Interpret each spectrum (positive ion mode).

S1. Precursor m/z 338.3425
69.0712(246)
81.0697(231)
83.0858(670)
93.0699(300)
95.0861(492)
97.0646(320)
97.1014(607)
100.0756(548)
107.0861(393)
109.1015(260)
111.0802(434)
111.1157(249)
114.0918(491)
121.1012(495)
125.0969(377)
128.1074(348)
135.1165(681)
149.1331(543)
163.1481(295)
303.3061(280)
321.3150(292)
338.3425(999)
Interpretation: Fragment formulas: 135.1165 C10H15+, 83.0858 C6H11+. C22H44NO+; most likely C22H43NO as [M+H]+. No structure assigned. Likely class: Fatty Acyls. Confidence 0.96. Eluted at 584 s.

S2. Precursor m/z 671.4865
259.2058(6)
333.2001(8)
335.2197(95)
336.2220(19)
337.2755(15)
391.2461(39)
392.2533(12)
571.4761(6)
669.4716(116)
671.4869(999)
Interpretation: Fragments: 391.2461 C21H36NaO5+, 335.2197 C18H32NaO4+, 259.2058 C18H27O+. Tentative composition C39H68NaO7+. Eluted at 589 s.

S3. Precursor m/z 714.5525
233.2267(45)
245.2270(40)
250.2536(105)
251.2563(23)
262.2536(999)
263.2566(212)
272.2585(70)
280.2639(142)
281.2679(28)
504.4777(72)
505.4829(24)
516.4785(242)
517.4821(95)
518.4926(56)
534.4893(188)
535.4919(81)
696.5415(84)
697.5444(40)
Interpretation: Tentatively the lipid HexCer 34:2;O3 (C40H75NO9, [M+H]+). Confidence 0.53. Eluted at 596 s.

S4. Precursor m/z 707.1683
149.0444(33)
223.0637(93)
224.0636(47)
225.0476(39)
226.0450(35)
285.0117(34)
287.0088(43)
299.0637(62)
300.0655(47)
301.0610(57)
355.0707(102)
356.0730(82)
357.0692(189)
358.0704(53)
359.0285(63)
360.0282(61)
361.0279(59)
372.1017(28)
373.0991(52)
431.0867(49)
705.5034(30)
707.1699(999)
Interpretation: Likely siloxane background ion. This scan alone may not settle the call. Confidence 0.93. Eluted at 602 s.

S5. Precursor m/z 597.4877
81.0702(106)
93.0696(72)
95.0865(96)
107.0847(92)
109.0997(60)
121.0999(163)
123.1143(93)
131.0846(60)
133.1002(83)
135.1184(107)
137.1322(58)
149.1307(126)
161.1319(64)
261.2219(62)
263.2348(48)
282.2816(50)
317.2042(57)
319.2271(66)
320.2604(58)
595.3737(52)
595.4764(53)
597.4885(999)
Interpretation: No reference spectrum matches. No confident formula. By mass alone: 137.1322 C10H17+, 93.0696 C7H9+, 81.0702 C6H9+. Eluted at 604 s.

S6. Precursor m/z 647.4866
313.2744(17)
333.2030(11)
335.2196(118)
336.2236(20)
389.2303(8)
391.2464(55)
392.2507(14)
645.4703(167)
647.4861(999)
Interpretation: C37H68NaO7+; most likely C37H68O7 as [M+Na]+. No structure assigned. Confidence 0.73. Eluted at 607 s.

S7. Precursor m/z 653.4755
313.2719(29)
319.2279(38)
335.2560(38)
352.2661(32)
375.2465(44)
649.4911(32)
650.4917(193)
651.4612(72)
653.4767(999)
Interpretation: Tentative composition C39H66NaO6+. This ion alone may not settle the call. Eluted at 608 s.

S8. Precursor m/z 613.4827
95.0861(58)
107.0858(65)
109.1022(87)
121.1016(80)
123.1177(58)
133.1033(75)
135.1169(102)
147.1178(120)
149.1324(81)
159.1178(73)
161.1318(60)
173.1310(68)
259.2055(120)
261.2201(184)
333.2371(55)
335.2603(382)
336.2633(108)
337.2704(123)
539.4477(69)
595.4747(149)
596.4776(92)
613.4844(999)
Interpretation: Ion formula C39H65O5+; adduct and structure open. This scan alone may not settle the call. Eluted at 609 s.

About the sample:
Source given for the study: food metagenome
Acquired on: maXis
Preparation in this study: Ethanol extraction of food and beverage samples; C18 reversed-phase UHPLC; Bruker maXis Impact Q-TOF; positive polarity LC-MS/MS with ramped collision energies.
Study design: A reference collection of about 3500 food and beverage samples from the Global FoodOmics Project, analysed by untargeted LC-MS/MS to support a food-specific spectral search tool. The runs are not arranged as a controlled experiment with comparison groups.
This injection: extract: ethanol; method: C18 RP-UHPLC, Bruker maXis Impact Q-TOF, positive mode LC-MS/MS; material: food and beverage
Data set: Global Foodomics dataset 3500
Keywords: food
